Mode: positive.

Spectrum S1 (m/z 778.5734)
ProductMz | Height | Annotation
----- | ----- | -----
79.063 | 3.7 | 
81.078 | 7.2 | 
86.103 | 36.3 | 
91.061 | 5.0 | 
93.077 | 4.3 | 
95.092 | 7.5 | 
125.005 | 19.8 | 
146.987 | 9.6 | 
184.077 | 100.0 | C12H10NO+
185.081 | 5.5 | 
Identity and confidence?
Best ion formula, uncertain: C45H81NO7P+. Eluted at 6.4 min.

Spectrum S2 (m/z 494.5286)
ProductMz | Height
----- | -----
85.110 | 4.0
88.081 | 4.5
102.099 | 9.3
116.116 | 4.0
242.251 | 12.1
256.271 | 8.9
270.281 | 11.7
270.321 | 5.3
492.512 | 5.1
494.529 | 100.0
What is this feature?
Best ion formula, uncertain: C33H68NO+. Eluted at 7.1 min.

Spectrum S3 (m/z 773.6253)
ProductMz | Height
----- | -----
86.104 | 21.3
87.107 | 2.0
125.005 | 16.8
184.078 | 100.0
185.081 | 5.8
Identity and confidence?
[M+H]+ of PC O-36:2, C44H86NO7P. What was isolated is the M+1 isotope of that ion. Eluted at 8.7 min.

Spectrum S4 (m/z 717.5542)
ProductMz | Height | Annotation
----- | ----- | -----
84.052 | 6.9 | 
86.103 | 26.5 | 
104.113 | 4.4 | 
125.005 | 23.0 | 
126.061 | 7.7 | 
138.061 | 3.7 | 
144.069 | 7.0 | 
184.078 | 100.0 | C12H10NO+
185.081 | 3.8 | 
264.272 | 13.5 | C18H34N+
What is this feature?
Best ion formula, uncertain: C39H78N2O7P+. Eluted at 4.5 min.

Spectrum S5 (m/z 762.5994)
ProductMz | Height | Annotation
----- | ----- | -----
86.103 | 22.4 | 
125.005 | 15.6 | 
146.986 | 2.3 | 
184.077 | 100.0 | C12H10NO+
185.081 | 6.5 | 
Identity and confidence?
A weak lead: PC 34:0, C42H84NO8P, [M+H]+. This scan alone may not settle the call. Eluted at 8.7 min.

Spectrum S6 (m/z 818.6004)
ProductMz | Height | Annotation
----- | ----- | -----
86.103 | 26.1 | 
125.005 | 15.5 | 
146.987 | 4.9 | 
184.078 | 100.0 | C12H10NO+
185.081 | 7.3 | 
186.082 | 3.4 | 
757.507 | 2.5 | 
759.525 | 4.6 | 
816.595 | 2.2 | 
818.611 | 3.4 | precursor
Which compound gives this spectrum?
Likely formula C48H84NO7P ([M+H]+, ion C48H85NO7P+). Eluted at 6.6 min.

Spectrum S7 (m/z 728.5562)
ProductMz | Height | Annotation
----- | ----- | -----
79.060 | 18.9 | 
81.079 | 16.4 | 
83.093 | 14.0 | 
86.104 | 35.0 | 
95.093 | 13.6 | 
184.077 | 100.0 | C12H10NO+
264.269 | 15.8 | C18H34N+
337.273 | 34.1 | C21H37O3+
339.291 | 25.7 | C21H39O3+
589.549 | 12.0 | 
What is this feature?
Best ion formula, uncertain: C41H79NO7P+. Eluted at 8.5 min.

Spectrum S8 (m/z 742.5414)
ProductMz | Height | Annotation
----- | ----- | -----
79.062 | 9.5 | 
81.077 | 12.3 | 
86.104 | 23.2 | 
91.061 | 8.5 | 
95.091 | 15.0 | 
125.006 | 21.8 | 
184.078 | 100.0 | C12H10NO+
599.506 | 9.2 | C39H67O4+
601.520 | 20.8 | C39H69O4+
602.525 | 8.5 | 
What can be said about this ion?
Best ion formula, uncertain: C41H77NO8P+. Eluted at 5.7 min.

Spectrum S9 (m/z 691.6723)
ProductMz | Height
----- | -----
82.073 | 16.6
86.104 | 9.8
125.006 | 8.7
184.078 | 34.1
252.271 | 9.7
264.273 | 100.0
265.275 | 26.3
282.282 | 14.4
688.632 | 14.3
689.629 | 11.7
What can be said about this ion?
Best ion formula, uncertain: C44H87N2O3+. Much of the strong signal is not assigned to this ion. Eluted at 6.9 min.

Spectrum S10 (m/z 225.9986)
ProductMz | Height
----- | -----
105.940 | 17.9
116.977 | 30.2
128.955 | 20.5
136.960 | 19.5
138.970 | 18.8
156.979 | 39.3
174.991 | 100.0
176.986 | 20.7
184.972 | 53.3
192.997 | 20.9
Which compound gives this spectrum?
Formula candidates: C9H8NO2S2+ (score 0.41, explains 43%). Eluted at 9.2 min.

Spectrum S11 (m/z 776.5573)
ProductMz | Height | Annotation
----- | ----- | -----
79.063 | 2.3 | 
81.078 | 3.1 | 
86.104 | 24.2 | 
93.077 | 3.0 | 
95.092 | 2.5 | 
125.005 | 16.9 | 
146.987 | 2.6 | 
184.077 | 100.0 | C12H10NO+
185.081 | 4.2 | 
385.276 | 2.2 | 
Best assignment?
Best ion formula, uncertain: C45H79NO7P+. This scan alone may not settle the call. Eluted at 5.9 min.

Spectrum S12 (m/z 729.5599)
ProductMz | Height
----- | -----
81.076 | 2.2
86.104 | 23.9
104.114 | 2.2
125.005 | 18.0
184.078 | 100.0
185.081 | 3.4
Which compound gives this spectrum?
Best ion formula, uncertain: C41H79NO7P+. What was isolated is the M+1 isotope of that ion. Eluted at 6.4 min.

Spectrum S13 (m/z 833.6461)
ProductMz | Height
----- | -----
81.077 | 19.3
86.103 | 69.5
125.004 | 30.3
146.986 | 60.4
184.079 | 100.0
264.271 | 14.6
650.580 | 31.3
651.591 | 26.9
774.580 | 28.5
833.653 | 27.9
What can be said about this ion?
Best ion formula, uncertain: C47H91N2NaO6P+. Eluted at 8.5 min.

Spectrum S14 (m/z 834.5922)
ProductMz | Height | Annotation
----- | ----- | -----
86.104 | 32.4 | 
95.092 | 4.9 | 
125.005 | 17.0 | 
146.987 | 12.2 | 
184.077 | 100.0 | C12H10NO+
185.082 | 5.4 | 
649.515 | 4.5 | C36H74O7P+
650.591 | 5.7 | 
773.506 | 4.3 | 
774.579 | 7.3 | C46H81NO6P+ loss of C2H4O2
Best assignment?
A weak lead: PC 40:6, C48H84NO8P, [M+H]+. This scan alone may not settle the call. Eluted at 6.9 min.

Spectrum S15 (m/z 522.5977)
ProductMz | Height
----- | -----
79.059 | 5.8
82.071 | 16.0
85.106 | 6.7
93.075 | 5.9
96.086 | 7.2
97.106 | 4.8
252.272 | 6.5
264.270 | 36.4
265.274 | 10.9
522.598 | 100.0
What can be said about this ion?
Best ion formula, uncertain: C36H76N+. Eluted at 6.1 min.

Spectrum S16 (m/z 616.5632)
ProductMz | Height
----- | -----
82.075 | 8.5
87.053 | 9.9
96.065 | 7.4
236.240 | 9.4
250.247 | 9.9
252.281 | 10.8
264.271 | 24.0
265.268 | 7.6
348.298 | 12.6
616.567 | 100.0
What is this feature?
Ion formula C38H75NNaO3+; adduct and structure open. This ion alone may not settle the call. Eluted at 7.5 min.

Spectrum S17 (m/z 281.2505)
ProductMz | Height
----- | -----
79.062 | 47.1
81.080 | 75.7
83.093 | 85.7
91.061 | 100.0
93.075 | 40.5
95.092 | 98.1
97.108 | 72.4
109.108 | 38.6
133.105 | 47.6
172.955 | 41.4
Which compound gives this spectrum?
Unassigned. Eluted at 3.9 min.

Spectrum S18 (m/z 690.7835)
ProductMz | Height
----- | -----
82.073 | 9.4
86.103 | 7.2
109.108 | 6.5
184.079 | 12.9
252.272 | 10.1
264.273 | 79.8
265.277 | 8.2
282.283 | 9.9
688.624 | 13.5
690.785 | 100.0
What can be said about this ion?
Best ion formula, uncertain: C48H100N+. Much of the strong signal is not assigned to this ion. Eluted at 7.5 min.

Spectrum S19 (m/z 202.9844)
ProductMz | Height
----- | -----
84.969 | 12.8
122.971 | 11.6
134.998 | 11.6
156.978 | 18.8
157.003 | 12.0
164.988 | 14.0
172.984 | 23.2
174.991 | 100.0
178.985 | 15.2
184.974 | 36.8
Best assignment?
Best ion formula, uncertain: C6H4ClN2O4+. Eluted at 2.1 min.

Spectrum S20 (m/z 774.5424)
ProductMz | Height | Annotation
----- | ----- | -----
86.104 | 18.5 | 
93.077 | 2.1 | 
120.972 | 4.1 | 
125.006 | 15.5 | 
184.078 | 100.0 | C12H10NO+
185.082 | 5.3 | 
Identity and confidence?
Best ion formula, uncertain: C43H78NNaO7P+. Likely class: Glycerophospholipids. This ion alone may not settle the call. Eluted at 7.6 min.

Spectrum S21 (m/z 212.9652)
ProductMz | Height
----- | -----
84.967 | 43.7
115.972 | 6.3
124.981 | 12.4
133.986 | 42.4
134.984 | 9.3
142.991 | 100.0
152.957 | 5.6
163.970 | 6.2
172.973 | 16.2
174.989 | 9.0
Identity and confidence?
Reads as inorganic or metal-containing ion. Eluted at 1.2 min.

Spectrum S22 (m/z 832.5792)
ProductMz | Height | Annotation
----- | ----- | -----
79.062 | 8.0 | 
83.094 | 6.5 | 
86.104 | 49.7 | 
95.092 | 9.8 | 
125.006 | 19.6 | 
146.987 | 24.0 | 
184.078 | 100.0 | C12H10NO+
264.270 | 10.7 | C18H34N+
649.522 | 11.0 | 
774.571 | 5.8 | 
Which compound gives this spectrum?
Best ion formula, uncertain: C48H83NO8P+. Eluted at 7.0 min.

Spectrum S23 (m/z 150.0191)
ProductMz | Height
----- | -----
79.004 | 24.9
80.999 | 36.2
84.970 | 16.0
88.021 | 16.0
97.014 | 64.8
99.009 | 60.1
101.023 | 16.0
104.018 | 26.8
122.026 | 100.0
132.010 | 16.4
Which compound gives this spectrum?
Precursor loses CO to 122.026. Eluted at 9.3 min.

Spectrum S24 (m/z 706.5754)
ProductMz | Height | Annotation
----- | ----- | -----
86.104 | 23.7 | 
104.113 | 2.5 | 
125.005 | 22.9 | 
184.078 | 100.0 | C12H10NO+
185.082 | 5.2 | 
Which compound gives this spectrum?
Likely formula C39H80NO7P ([M+H]+, ion C39H81NO7P+). Likely class: Glycerophospholipids. Eluted at 6.1 min.

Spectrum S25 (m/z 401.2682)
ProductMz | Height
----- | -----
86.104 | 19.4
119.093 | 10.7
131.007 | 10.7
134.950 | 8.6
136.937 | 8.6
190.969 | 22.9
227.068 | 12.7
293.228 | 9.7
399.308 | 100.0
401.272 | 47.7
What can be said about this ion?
Best ion formula, uncertain: C25H37O4+. Much of the strong signal is not assigned to this ion. Eluted at 3.6 min.

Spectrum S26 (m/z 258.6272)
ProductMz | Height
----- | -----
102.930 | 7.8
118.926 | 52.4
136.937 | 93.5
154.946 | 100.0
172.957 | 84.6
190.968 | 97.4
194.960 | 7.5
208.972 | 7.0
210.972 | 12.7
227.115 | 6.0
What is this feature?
Reads as inorganic or metal-containing ion. Eluted at 2.9 min.

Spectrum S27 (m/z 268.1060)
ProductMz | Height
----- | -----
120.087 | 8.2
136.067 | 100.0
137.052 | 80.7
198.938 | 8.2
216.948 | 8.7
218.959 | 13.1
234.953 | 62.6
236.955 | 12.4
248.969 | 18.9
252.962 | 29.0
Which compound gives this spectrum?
Best ion formula, uncertain: C10H14N5O4+. This scan alone may not settle the call. Much of the strong signal is not assigned to this ion. Eluted at 0.6 min.

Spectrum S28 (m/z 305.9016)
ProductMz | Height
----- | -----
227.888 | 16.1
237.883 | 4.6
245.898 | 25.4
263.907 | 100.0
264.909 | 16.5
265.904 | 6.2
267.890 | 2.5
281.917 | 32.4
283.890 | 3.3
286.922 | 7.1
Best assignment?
Reads as inorganic or metal-containing ion. Eluted at 0.2 min.

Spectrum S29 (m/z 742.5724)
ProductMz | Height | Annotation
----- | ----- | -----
85.108 | 3.3 | 
86.104 | 29.7 | 
104.113 | 2.3 | 
125.006 | 17.2 | 
146.987 | 6.0 | 
184.078 | 100.0 | C12H10NO+
185.080 | 3.7 | 
683.500 | 6.6 | C39H72O7P+ loss of C3H9N
684.501 | 3.3 | 
742.572 | 2.5 | precursor
Annotation?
Likely formula C42H80NO7P ([M+H]+, ion C42H81NO7P+). Eluted at 8.7 min.

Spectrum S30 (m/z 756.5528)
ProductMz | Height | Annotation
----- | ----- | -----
81.077 | 3.6 | 
85.107 | 2.4 | 
86.104 | 26.0 | 
95.092 | 4.0 | 
125.006 | 17.4 | 
146.987 | 6.3 | 
184.077 | 100.0 | C12H10NO+
185.081 | 4.4 | 
573.487 | 2.8 | 
756.549 | 2.9 | precursor
Which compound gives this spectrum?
Likely formula C42H78NO8P ([M+H]+, ion C42H79NO8P+). Likely class: Glycerophospholipids. Eluted at 8.7 min.

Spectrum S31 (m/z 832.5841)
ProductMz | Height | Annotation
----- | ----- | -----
81.078 | 3.4 | 
86.104 | 35.6 | 
91.062 | 3.4 | 
95.092 | 3.3 | 
125.006 | 16.2 | 
146.988 | 11.2 | 
184.078 | 100.0 | C12H10NO+
185.083 | 5.5 | 
649.522 | 7.0 | 
832.581 | 5.0 | precursor
Best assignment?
Likely formula C48H82NO8P ([M+H]+, ion C48H83NO8P+). Likely class: Glycerophospholipids. Eluted at 6.6 min.

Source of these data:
Organism or sample type: Mus musculus
MS platform: impact
Study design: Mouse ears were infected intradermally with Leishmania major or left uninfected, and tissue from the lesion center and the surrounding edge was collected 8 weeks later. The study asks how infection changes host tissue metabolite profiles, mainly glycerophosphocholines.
Preparation in this study: Tissue homogenized in 50% methanol (aqueous) then 3:1 dichloromethane:methanol (organic); UHPLC C8 column, water/acetonitrile with 0.1% formic acid; Bruker Maxis Impact HD QTOF, positive mode, data-dependent MS/MS.
Time: 8 weeks post-infection
Material: ear tissue, lesion site or matched center
Treatment: Leishmania major infection
Extract: organic (dichloromethane:methanol 3:1)
Title: Leishmania major ear infection Apr 2017
